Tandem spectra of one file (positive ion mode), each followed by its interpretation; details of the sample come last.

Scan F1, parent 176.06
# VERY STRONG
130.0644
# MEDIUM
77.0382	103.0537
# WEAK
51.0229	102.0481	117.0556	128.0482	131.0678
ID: Likely inorganic or metal-containing ion. This scan alone may not settle the call. (p = 0.78). RT 438 s.

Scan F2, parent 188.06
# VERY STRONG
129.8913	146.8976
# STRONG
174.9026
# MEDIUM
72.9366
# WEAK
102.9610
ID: Likely inorganic or metal-containing ion. (p = 0.80). RT 438 s.

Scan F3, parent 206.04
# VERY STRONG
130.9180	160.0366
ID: Likely inorganic or metal-containing ion. This scan alone may not settle the call. (p = 0.78). RT 438 s.

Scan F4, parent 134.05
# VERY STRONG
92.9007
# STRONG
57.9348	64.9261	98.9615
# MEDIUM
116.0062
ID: Likely inorganic or metal-containing ion. (p = 0.80). RT 438 s.

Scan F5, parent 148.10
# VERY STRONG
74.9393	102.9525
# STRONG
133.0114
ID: Likely inorganic or metal-containing ion. This scan alone may not settle the call. (p = 0.78). RT 439 s.

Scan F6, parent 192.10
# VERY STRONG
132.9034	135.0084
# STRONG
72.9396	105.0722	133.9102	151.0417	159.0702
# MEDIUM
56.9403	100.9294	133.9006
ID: Likely inorganic or metal-containing ion. This scan alone may not settle the call. (p = 0.78). RT 439 s.

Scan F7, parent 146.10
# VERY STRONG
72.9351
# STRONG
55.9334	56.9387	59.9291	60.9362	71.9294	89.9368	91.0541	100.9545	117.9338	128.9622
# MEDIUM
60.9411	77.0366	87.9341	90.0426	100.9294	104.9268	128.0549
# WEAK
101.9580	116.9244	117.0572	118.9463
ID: Likely inorganic or metal-containing ion. (p = 0.80). RT 439 s.

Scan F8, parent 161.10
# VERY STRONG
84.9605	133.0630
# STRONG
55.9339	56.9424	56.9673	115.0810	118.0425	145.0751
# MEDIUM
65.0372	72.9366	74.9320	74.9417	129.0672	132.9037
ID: Likely inorganic or metal-containing ion. This scan alone may not settle the call. (p = 0.78). RT 439 s.

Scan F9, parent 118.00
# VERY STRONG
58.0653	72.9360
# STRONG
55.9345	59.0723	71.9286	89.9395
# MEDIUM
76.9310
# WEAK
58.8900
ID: Likely inorganic or metal-containing ion. (p = 0.80). RT 439 s.

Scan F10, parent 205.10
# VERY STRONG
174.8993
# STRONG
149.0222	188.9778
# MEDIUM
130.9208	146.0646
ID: Likely inorganic or metal-containing ion. This scan alone may not settle the call. (p = 0.78). RT 439 s.

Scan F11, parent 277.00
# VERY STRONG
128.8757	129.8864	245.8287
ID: Likely inorganic or metal-containing ion. This scan alone may not settle the call. (p = 0.78). RT 439 s.

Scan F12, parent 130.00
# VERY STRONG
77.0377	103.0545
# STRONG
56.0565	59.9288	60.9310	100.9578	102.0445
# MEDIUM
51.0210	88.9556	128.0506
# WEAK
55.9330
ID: Likely inorganic or metal-containing ion. This scan alone may not settle the call. (p = 0.78). RT 440 s.

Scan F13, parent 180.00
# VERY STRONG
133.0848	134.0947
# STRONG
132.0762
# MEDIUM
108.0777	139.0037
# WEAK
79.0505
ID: Likely inorganic or metal-containing ion. This scan alone may not settle the call. (p = 0.78). RT 440 s.

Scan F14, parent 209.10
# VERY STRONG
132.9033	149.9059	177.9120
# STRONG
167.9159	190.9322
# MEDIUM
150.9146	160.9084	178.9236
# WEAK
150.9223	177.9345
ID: Likely inorganic or metal-containing ion. (p = 0.80) The spectrum may be mixed. RT 440 s.

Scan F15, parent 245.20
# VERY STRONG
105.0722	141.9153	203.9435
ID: Likely inorganic or metal-containing ion. This scan alone may not settle the call. (p = 0.78). RT 440 s.

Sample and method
Mass spectrometer: ABI Sciex 5600 TripleTOF
Preparation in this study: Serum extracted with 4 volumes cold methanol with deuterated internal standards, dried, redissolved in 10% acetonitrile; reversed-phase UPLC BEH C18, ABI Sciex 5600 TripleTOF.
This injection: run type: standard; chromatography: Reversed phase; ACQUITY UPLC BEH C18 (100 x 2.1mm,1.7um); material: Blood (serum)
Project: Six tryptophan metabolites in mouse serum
